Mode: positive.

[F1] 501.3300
+++ > 40 % | 337.2523 [C24H33O+]	147.0767 [C5H11N2O3+]	130.0503 [C5H8NO3+]	129.0661 [C5H9N2O2+]	86.0966 [C5H12N+]
++ 10–40 % | 483.3197	319.2428 [C24H31+]	229.1564	166.0543	128.0180	120.0811 [C8H10N+]	84.0446 [C4H6NO+]	72.0811 [C4H10N+]	70.0655 [C4H8N+]
Which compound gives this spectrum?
Tentative composition C29H45N2O5+. This scan alone may not settle the call. (p = 0.82). Eluted at 4.3 min.

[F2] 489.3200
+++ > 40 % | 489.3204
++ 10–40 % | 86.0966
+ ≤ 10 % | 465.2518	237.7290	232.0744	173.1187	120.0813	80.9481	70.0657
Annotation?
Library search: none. Formula: undetermined. Low-mass fragments fit 120.0813 C8H10N+, 86.0966 C5H12N+, 70.0657 C4H8N+. Possible markers: 120.0813 (phenylalanine immonium), 86.0966 (leucine or isoleucine immonium), 70.0657 (proline immonium). Eluted at 4.3 min.

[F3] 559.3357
+++ > 40 % | 559.3376 [C29H48N2NaO7+ precursor]	86.0965 [C5H12N+]
++ 10–40 % | 169.0593 [C5H10N2NaO3+]	151.0479 [C5H8N2NaO2+]	120.0811 [C8H10N+]	72.0813 [C4H10N+]	70.0654 [C4H8N+]
+ ≤ 10 % | 413.2676	159.0910 [C10H11N2+]	136.0757 [C8H10NO+]	130.0657 [C9H8N+]	110.0707	50.9121
Annotation?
Likely Gln-CA, CC(CCC(=O)NC(CCC(N)=O)C(=O)O)C1CCC2C3C(O)CC4CC(O)CCC4(C)C3CC(O)C12C or a close isomer (C29H48N2O7, [M+Na]+). Likely class: Steroids and steroid derivatives. (p = 0.89). Eluted at 4.3 min.

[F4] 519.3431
+++ > 40 % | 483.3225 [C29H43N2O4+]	337.2530 [C24H33O+]	147.0766 [C5H11N2O3+]	130.0502 [C5H8NO3+]	129.1024 [C6H13N2O+]	129.0662 [C5H9N2O2+]	86.0966 [C5H12N+]
++ 10–40 % | 319.2429	166.0537 [C11H6N2+•]	148.0041	101.0710 [C4H9N2O+]	84.0811 [C5H10N+]	84.0447 [C4H6NO+]	72.0811 [C4H10N+]
What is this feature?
[M+H-H2O]+ of C29H48N2O7; a weak lead is Gln-CA, CC(CCC(=O)NC(CCC(N)=O)C(=O)O)C1CCC2C3C(O)CC4CC(O)CCC4(C)C3CC(O)C12C or something close to it. Likely class: Steroids and steroid derivatives. (p = 0.64). Eluted at 4.3 min.

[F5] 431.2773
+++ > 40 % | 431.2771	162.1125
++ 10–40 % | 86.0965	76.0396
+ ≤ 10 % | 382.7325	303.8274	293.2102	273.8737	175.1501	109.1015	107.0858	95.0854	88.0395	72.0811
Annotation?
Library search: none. Formula: undetermined. Low-mass fragments fit 162.1125 C7H16NO3+, 109.1015 C8H13+, 107.0858 C8H11+, 95.0854 C7H11+, 88.0395 C3H6NO2+, 86.0965 C5H12N+, 76.0396 C2H6NO2+, 72.0811 C4H10N+. Possible markers: 86.0965 (leucine or isoleucine immonium). Eluted at 4.3 min.

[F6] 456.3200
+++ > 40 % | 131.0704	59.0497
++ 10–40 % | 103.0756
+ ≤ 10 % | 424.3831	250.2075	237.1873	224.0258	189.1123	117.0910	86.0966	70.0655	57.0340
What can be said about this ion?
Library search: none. Formula: undetermined. Low-mass fragments fit 131.0704 C6H11O3+, 117.0910 C6H13O2+, 103.0756 C5H11O2+, 86.0966 C5H12N+, 59.0497 C3H7O+. Eluted at 4.3 min.

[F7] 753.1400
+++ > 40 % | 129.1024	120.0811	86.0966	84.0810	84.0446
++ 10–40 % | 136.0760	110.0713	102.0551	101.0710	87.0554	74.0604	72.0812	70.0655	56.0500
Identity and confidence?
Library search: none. Formula: undetermined. Low-mass fragments fit 136.0760 C8H10NO+, 129.1024 C6H13N2O+, 120.0811 C8H10N+, 110.0713 C5H8N3+, 102.0551 C4H8NO2+, 101.0710 C4H9N2O+, 87.0554 C3H7N2O+, 86.0966 C5H12N+, 84.0810 C5H10N+, 84.0446 C4H6NO+, 74.0604 C3H8NO+, 72.0812 C4H10N+, 70.0655 C4H8N+, 56.0500 C3H6N+. Possible markers: 136.0760 (tyrosine immonium), 120.0811 (phenylalanine immonium), 110.0713 (histidine immonium). Eluted at 4.3 min.

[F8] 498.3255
+++ > 40 % | 380.2953 [C26H38NO+]	337.2529 [C24H33O+]	126.0221 [C2H8NO3S+]	108.0479 [C3H10NOS+]
++ 10–40 % | 480.2791	444.2935 [C27H42NO2S+]	398.3045 [C26H40NO2+]	355.2653	319.2428 [C24H31+]	209.1335 [C16H17+]	159.1169 [C12H15+]	98.0601 [C5H8NO+]
+ ≤ 10 % | 338.2561	213.1642 [C16H21+]
What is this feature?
Tentatively CC(CCC(=O)NCCS(C)=O)C1CCC2C3C(O)CC4CC(O)CCC4(C)C3CC(O)C12C (C27H47NO5S, [M+H]+). Likely class: Steroids and steroid derivatives. (p = 0.69). Eluted at 4.3 min.
Ranked candidates for C27H47NO5S [M+H]+: 0.69 CC(CCC(=O)NCCS(C)=O)C1CCC2C3C(O)CC4CC(O)CCC4(C)C3CC(O)C12C; 0.31 other

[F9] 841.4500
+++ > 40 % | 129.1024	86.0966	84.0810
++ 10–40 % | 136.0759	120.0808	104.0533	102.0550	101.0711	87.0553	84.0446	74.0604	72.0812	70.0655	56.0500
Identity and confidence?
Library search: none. Formula: undetermined. Low-mass fragments fit 136.0759 C8H10NO+, 129.1024 C6H13N2O+, 120.0808 C8H10N+, 102.0550 C4H8NO2+, 101.0711 C4H9N2O+, 87.0553 C3H7N2O+, 86.0966 C5H12N+, 84.0810 C5H10N+, 84.0446 C4H6NO+, 74.0604 C3H8NO+, 72.0812 C4H10N+, 70.0655 C4H8N+, 56.0500 C3H6N+. Possible markers: 120.0808 (phenylalanine immonium), 86.0966 (leucine or isoleucine immonium), 84.0810 (lysine or pipecolate immonium). Eluted at 4.3 min.

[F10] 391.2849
+++ > 40 % | 355.2639 [C24H35O2+]	337.2546	149.0242 [C8H5O3+]	135.1168 [C10H15+]	81.0700 [C6H9+]
++ 10–40 % | 354.2511	319.2424 [C24H31+]	309.2589 [C23H33+]	273.1851 [C18H25O2+]	193.1228 [C12H17O2+]	161.1329 [C12H17+]	147.1172 [C11H15+]	107.0857 [C8H11+]	95.0857 [C7H11+]
What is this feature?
Ion C24H39O4+, likely [M+H]+ of C24H38O4; structure open. Likely class: Steroids and steroid derivatives. (p = 0.75). Eluted at 4.4 min.
Ranked candidates for C24H38O4 [M+H]+: 0.06 3beta,6beta-Dihydroxychol-4-en-24-oic Acid, CC(CCC(=O)O)C1CCC2C3CC(O)C4=CC(O)CCC4(C)C3CCC12C; 0.06 3beta,7beta-Dihydroxychol-5-en-24-oic Acid, CC(CCC(=O)O)C1CCC2C3C(O)C=C4CC(O)CCC4(C)C3CCC12C; 0.88 other

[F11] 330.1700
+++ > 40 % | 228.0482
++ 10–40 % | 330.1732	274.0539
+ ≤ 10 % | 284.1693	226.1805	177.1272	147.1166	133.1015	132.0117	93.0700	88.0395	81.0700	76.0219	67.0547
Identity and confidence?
Tentative composition C19H24NO4+. This scan alone may not settle the call. Much of the strong signal is not assigned to this ion. Eluted at 4.4 min.

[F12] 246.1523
+++ > 40 % | 246.1526 [C12H24NO2S+ precursor]	229.1261 [C12H21O2S+]	200.1470 [C11H22NS+]	142.1593 [C9H20N+]	87.0265 [C4H7S+]	81.0702 [C6H9+]
++ 10–40 % | 116.0530 [C5H10NS+]	101.0421 [C5H9S+]	86.9901 [C3H3OS+]	83.0858 [C6H11+]	76.0219 [C2H6NS+]	69.0703 [C5H9+]	67.0547 [C5H7+]	58.9955 [C2H3S+]
Best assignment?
[M+H]+ of C12H23NO2S, probably 2-octyl-1,3-thiazolidine-4-carboxylic acid, CCCCCCCCC1NC(C(=O)O)CS1. Likely class: Carboxylic acids and derivatives. (p = 0.70). Eluted at 4.4 min.
Ranked candidates for C12H23NO2S [M+H]+: 0.70 2-octyl-1,3-thiazolidine-4-carboxylic acid, CCCCCCCCC1NC(C(=O)O)CS1; 0.30 other

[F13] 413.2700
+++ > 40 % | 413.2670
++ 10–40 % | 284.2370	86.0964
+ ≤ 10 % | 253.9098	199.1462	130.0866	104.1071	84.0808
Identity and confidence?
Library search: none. Formula: undetermined. Low-mass fragments fit 130.0866 C6H12NO2+, 104.1071 C5H14NO+, 86.0964 C5H12N+, 84.0808 C5H10N+. Possible markers: 104.1071 (choline), 86.0964 (leucine or isoleucine immonium), 84.0808 (lysine or pipecolate immonium). Eluted at 4.4 min.

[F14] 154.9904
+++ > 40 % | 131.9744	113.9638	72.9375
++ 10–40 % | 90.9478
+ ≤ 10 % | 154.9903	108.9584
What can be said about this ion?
Reads as inorganic or metal-containing ion. (p = 0.80). Eluted at 4.4 min.

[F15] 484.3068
+++ > 40 % | 337.2531 [C24H33O+]	319.2423 [C24H31+]	148.0605 [C5H10NO4+]	130.0502 [C5H8NO3+]
++ 10–40 % | 484.3076 [C29H42NO5+ precursor]	230.1030 [C10H16NO5+]	227.1434 [C16H19O+]	213.1647 [C16H21+]	209.1335 [C16H17+]	102.0551 [C4H8NO2+]	86.0969 [C5H12N+]	84.0444 [C4H6NO+]
+ ≤ 10 % | 227.1791 [C17H23+]	199.1487 [C15H19+]
Which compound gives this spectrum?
Tentative composition C29H42NO5+. Likely class: Steroids and steroid derivatives. (p = 0.65). Eluted at 4.4 min.

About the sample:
Organism or sample type: Mus musculus
MS platform: Q Exactive
Method: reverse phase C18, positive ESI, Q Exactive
Extract: methanol-water (1:1)
Study: ABX 3D Mouse Plates 1-16
Keywords: 3DMouse
